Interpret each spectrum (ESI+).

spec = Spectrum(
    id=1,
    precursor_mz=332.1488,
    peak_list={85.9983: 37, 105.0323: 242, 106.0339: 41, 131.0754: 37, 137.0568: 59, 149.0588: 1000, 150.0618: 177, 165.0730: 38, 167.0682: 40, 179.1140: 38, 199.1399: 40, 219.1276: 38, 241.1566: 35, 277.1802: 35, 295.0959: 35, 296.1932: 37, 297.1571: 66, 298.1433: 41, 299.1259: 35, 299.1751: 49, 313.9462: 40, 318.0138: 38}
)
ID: Best ion formula, uncertain: C18H22NO5+. Estimated probability 0.58. It comes off at 3.2 min.

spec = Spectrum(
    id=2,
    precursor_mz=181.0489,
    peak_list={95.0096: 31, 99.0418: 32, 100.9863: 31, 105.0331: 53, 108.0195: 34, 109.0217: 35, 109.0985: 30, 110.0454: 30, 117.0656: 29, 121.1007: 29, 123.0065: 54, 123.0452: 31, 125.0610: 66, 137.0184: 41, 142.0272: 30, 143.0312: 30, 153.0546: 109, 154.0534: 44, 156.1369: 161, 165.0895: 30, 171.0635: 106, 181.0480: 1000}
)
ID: Losses from the precursor: CO to 153.0546. Best ion formula, uncertain: C9H9O4+. Possibly formed in the source. It comes off at 3.2 min.

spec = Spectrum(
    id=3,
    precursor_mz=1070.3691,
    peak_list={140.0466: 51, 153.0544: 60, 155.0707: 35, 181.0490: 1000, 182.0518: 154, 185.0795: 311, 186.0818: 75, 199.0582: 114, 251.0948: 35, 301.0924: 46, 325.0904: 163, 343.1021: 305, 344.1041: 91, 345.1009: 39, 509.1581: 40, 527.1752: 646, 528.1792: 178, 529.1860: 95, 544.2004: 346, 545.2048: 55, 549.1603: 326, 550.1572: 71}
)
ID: Best ion formula, uncertain: C48H64NO26+. Another ion of the same compound would help confirm this. Estimated probability 0.80. It comes off at 3.2 min.

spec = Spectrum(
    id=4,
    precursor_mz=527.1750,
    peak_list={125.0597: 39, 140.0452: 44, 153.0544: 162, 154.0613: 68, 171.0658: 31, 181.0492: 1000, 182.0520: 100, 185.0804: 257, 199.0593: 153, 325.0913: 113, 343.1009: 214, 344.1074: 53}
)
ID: [M+H]+ of C24H30O13; a weak lead is COc1cc(C(=O)OCC2OC(Oc3cc(OC)c(OC)c(OC)c3)C(O)C(O)C2O)cc(OC)c1O or something close to it. Class: Tannins. Estimated probability 0.53. It comes off at 3.2 min.
Ranked candidates for C24H30O13 [M+H]+: COc1cc(C(=O)OCC2OC(Oc3cc(OC)c(OC)c(OC)c3)C(O)C(O)C2O)cc(OC)c1O: 12%; COc1cc(OC)c(OC2OC(COC(=O)c3cc(OC)c(O)c(OC)c3)C(O)C(O)C2O)c(OC)c1 (in silico): 4%; none of these: 84%

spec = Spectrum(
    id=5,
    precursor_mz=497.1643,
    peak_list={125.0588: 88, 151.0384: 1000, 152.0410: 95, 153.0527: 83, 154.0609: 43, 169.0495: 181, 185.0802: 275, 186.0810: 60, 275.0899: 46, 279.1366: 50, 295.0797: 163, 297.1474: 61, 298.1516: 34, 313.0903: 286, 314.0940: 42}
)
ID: [M+H]+ of C23H28O12; a weak lead is COc1cc(C(=O)OCC2OC(Oc3cc(OC)c(OC)c(OC)c3)C(O)C(O)C2O)ccc1O or something close to it. Class: Tannins. Estimated probability 0.51. It comes off at 3.3 min.
Ranked candidates for C23H28O12 [M+H]+: COc1cc(C(=O)OCC2OC(Oc3cc(OC)c(OC)c(OC)c3)C(O)C(O)C2O)ccc1O: 51%; none of these: 49%

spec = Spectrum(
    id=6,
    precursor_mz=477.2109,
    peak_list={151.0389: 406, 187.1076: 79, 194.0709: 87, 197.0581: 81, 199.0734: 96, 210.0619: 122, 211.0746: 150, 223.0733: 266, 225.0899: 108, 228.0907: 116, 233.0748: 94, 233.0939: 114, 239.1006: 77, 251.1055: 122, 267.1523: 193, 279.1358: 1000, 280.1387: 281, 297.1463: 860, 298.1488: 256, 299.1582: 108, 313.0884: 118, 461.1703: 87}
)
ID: Losses from the precursor: C6H12O6 to 297.1463. Best ion formula, uncertain: C25H33O9+. Estimated probability 0.61. It comes off at 3.3 min.

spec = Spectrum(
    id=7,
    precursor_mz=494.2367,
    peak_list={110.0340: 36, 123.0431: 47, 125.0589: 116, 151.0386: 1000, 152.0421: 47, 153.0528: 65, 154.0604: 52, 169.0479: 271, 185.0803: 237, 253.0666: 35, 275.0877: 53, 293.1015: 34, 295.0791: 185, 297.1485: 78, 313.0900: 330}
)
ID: [M+NH4]+ of C25H32O9; a weak lead is O=C(CCc1ccc(O)cc1)CC(CCc1ccc(O)cc1)OC1OC(CO)C(O)C(O)C1O or something close to it. A better scan would help confirm this. Estimated probability 0.68. It comes off at 3.3 min.
Ranked candidates for C25H32O9 [M+NH4]+: O=C(CCc1ccc(O)cc1)CC(CCc1ccc(O)cc1)OC1OC(CO)C(O)C(O)C1O: 38%; O=C(CCc1ccc(O)cc1)CC(CCc1ccc(O)cc1)OCC1OC(O)C(O)C(O)C1O: 4%; none of these: 58%

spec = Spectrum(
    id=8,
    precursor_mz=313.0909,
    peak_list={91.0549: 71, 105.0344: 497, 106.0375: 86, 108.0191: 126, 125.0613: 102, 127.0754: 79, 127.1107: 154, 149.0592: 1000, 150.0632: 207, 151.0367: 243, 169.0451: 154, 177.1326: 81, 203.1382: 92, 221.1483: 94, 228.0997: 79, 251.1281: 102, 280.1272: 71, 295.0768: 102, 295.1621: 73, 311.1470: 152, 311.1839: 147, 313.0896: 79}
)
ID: Losses from the precursor: H2O to 295.0768, C6H10O5 to 151.0367. Best ion formula, uncertain: C14H17O8+. This spectrum alone may not be enough to confirm it. Estimated probability 0.66. It comes off at 3.3 min.

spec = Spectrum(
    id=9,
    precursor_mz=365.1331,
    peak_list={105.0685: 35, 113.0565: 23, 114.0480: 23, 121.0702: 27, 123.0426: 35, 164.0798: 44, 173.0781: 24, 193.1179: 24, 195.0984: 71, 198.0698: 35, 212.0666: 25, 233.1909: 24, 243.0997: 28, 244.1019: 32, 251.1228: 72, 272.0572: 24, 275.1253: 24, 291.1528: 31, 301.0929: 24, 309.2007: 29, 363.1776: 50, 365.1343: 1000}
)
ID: Best ion formula, uncertain: C20H22NaO5+. Another ion of the same compound would help confirm this. It comes off at 3.3 min.

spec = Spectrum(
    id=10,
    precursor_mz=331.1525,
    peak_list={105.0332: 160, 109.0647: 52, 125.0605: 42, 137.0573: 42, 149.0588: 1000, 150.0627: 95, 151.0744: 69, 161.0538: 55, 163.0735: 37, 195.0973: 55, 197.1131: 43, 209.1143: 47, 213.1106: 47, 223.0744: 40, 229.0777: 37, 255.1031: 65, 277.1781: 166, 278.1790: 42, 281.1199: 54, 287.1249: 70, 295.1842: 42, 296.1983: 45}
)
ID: Best ion formula, uncertain: C19H23O5+. Estimated probability 0.59. It comes off at 3.4 min.

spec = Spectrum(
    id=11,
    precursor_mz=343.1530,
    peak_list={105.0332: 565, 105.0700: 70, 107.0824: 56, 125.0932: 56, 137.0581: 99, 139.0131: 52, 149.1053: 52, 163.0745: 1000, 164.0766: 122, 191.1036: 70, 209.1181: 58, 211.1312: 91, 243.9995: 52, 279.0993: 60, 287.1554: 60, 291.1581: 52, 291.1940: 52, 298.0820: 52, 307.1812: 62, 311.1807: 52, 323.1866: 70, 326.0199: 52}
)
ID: [M+H]+ of C20H22O5; probably Di(propylene glycol) dibenzoate, CC(COCC(C)OC(=O)c1ccccc1)OC(=O)c1ccccc1 or a near isomer. Class: Benzene and substituted derivatives. Estimated probability 0.75. It comes off at 3.4 min.
Ranked candidates for C20H22O5 [M+H]+: Di(propylene glycol) dibenzoate, CC(COCC(C)OC(=O)c1ccccc1)OC(=O)c1ccccc1: 43%; 3-(3-benzoyloxypropoxy)propyl benzoate, O=C(OCCCOCCCOC(=O)c1ccccc1)c1ccccc1: 8%; 2-(2-benzoyloxypropoxy)propyl benzoate, CC(COC(=O)c1ccccc1)OCC(C)OC(=O)c1ccccc1: 8%; 3-(2-benzoyloxypropoxy)propyl benzoate, CC(COCCCOC(=O)c1ccccc1)OC(=O)c1ccccc1: 3%; none of these: 38%

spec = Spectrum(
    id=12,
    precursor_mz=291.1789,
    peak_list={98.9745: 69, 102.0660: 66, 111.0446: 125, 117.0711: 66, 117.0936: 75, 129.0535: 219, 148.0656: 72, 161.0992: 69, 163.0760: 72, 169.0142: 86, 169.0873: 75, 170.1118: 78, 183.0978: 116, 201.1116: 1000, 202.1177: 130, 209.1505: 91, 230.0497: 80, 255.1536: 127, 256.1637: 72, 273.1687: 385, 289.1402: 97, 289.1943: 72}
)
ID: Losses from the precursor: H2O to 273.1687. Best ion formula, uncertain: C14H27O6+. Estimated probability 0.52. It comes off at 3.4 min.
Ranked candidates for C14H26O6 [M+H]+: bis(2-hydroxybutyl) hexanedioate, CCC(O)COC(=O)CCCCC(=O)OCC(O)CC: 5%; bis(1-methoxypropan-2-yl) hexanedioate, COCC(C)OC(=O)CCCCC(=O)OC(C)COC: 4%; bis(2-ethoxyethyl) hexanedioate, CCOCCOC(=O)CCCCC(=O)OCCOCC: 3%; none of these: 88%

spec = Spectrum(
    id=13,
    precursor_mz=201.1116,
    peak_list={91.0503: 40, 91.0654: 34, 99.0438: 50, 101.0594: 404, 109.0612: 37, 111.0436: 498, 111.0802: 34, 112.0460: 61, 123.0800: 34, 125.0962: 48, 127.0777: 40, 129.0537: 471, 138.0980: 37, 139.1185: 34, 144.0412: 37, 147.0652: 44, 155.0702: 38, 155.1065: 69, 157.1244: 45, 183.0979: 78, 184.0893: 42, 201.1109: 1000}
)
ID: Losses from the precursor: CH2O2 to 155.1065. Best ion formula, uncertain: C10H17O4+. Estimated probability 0.90. It comes off at 3.4 min.

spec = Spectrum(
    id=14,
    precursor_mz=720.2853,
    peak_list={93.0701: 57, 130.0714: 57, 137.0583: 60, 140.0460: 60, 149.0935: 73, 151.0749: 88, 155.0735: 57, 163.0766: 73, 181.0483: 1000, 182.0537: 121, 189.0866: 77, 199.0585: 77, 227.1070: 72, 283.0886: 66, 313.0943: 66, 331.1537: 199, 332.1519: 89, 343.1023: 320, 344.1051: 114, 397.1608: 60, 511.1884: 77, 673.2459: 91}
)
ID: Best ion formula, uncertain: C35H46NO15+. Estimated probability 0.59. It comes off at 3.4 min.
Ranked candidates for C35H42O15 [M+NH4]+: COc1cc(CC2COC(c3ccc(OC4OC(COC(=O)c5cc(OC)c(O)c(OC)c5)C(O)C(O)C4O)c(OC)c3)C2CO)ccc1O: 14%; COc1cc(C2c3cc(O)c(OC)cc3CC(CO)C2COC2OC(COC(=O)c3cc(OC)c(O)c(OC)c3)C(O)C(O)C2O)ccc1O: 4%; none of these: 82%

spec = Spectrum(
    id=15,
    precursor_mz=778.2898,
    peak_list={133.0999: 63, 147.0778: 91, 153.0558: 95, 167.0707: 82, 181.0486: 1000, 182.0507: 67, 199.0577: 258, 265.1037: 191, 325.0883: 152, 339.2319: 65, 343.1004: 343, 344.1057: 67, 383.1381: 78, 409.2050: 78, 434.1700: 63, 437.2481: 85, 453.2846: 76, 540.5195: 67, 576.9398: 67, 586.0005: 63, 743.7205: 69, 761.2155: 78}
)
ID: Best ion formula, uncertain: C37H48NO17+. Estimated probability 0.73. It comes off at 3.5 min.

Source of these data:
Organism or sample type: Homo sapiens
MS platform: maXis
Preparation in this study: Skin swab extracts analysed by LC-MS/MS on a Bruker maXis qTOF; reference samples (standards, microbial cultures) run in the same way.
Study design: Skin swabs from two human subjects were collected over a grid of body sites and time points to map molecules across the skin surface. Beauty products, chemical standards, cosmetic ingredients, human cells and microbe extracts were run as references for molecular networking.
Run details: material: skin swab
Data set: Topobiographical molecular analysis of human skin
